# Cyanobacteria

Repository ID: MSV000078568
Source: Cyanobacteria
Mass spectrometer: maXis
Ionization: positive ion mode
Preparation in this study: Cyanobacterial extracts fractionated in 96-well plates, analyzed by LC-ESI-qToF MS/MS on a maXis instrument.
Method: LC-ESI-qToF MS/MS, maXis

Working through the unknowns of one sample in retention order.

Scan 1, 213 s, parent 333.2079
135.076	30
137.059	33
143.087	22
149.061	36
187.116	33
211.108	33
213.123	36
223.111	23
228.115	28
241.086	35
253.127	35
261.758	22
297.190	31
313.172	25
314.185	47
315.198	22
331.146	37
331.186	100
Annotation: Tentative composition C20H29O4+.

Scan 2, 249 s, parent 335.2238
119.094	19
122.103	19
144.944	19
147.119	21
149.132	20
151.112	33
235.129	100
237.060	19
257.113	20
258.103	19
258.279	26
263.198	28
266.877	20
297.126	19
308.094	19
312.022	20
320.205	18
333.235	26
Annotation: Tentative composition C20H31O4+. This scan alone may not settle the call.

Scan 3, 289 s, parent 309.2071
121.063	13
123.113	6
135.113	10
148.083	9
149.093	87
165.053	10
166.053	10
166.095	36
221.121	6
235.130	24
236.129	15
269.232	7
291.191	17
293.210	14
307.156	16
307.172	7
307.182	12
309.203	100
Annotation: Tentative composition C16H30NaO4+. This scan alone may not settle the call. (p = 0.68).
Annotated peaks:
121.063 C6H10NaO+
149.093 C8H14NaO+
235.130 C12H20NaO3+ (loss of C4H10O)
291.191 C16H28NaO3+ (loss of H2O)
309.203 precursor

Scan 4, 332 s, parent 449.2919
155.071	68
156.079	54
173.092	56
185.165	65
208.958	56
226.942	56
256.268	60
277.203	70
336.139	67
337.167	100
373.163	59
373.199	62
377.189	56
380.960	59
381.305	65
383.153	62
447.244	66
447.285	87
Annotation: Tentative composition C24H42NaO6+. This ion alone may not settle the call.

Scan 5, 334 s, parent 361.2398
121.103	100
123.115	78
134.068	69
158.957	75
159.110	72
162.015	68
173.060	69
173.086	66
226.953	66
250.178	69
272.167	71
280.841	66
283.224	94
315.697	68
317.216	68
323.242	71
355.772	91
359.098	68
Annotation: Tentative composition C22H33O4+. This scan alone may not settle the call.

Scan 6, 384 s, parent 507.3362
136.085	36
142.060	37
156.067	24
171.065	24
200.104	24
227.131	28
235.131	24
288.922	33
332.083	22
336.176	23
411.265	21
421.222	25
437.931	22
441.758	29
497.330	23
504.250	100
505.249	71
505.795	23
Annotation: Tentative composition C29H47O7+. This scan alone may not settle the call.

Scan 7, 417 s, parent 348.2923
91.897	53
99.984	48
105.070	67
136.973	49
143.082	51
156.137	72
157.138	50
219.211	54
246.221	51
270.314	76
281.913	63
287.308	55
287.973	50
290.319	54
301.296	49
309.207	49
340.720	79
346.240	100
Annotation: Tentative composition C22H38NO2+. This scan alone may not settle the call.

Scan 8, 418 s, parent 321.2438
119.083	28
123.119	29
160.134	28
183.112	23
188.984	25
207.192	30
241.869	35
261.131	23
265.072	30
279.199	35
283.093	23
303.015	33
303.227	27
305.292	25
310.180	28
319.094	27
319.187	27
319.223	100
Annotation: Tentative composition C20H33O3+. This scan alone may not settle the call.

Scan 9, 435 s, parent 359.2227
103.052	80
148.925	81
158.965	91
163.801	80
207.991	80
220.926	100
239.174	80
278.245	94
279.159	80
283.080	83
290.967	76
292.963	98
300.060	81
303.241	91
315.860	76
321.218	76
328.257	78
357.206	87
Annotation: Tentative composition C20H32NaO4+. This scan alone may not settle the call.

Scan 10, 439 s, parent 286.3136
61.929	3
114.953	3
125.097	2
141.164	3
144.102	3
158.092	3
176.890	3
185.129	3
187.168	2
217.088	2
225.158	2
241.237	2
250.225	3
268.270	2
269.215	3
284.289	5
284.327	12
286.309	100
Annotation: Tentative composition C18H40NO+. This scan alone may not settle the call.

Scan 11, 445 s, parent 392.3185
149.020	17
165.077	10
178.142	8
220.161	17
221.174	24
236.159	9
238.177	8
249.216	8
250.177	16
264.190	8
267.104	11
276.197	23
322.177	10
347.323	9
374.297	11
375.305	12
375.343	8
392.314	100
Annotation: Tentative composition C24H42NO3+. This scan alone may not settle the call.

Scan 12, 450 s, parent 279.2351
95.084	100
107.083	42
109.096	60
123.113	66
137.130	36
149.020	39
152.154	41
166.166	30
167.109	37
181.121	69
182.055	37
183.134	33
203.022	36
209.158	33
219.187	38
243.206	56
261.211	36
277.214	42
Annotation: Tentative composition C18H31O2+. This scan alone may not settle the call.

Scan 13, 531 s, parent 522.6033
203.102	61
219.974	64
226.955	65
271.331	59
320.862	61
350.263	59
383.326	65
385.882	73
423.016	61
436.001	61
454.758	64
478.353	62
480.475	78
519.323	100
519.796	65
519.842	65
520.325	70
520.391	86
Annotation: Tentative composition C36H76N+. This scan alone may not settle the call.

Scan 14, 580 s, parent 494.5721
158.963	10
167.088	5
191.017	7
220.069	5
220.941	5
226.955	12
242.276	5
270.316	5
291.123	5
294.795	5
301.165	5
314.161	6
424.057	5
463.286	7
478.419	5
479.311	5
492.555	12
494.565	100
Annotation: Tentative composition C34H72N+. This scan alone may not settle the call.

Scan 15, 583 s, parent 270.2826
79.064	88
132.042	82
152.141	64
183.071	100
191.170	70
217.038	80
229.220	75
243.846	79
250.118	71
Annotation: Tentative composition C17H36NO+. This scan alone may not settle the call.

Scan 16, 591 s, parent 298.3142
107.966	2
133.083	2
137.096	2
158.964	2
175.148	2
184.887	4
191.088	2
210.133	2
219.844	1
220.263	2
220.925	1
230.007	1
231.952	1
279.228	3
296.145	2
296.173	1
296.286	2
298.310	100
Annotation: Tentative composition C19H40NO+. This scan alone may not settle the call.

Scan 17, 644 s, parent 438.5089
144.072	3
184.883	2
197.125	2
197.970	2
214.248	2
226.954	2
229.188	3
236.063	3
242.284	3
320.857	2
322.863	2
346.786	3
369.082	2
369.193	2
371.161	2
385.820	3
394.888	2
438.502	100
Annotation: Tentative composition C30H64N+. This scan alone may not settle the call.

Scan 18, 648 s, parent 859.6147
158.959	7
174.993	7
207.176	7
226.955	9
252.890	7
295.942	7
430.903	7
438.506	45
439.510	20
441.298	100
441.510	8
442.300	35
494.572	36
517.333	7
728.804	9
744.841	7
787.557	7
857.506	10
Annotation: Composition C52H84NaO8+; not identified further. This scan alone may not settle the call. (p = 0.93).
Annotated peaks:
207.176 C14H23O+

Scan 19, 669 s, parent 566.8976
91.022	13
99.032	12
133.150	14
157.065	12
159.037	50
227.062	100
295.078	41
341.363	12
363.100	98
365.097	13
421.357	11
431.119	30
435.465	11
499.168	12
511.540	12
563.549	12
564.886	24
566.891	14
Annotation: Reads as inorganic or metal-containing ion. This scan alone may not settle the call. (p = 0.62)

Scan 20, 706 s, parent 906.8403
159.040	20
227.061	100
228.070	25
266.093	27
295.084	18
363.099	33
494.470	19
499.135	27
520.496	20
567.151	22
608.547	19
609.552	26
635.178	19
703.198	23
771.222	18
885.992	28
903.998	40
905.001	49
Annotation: Tentative composition C57H112NO6+. This scan alone may not settle the call. Some main peaks are unassigned, so the spectrum may be mixed.
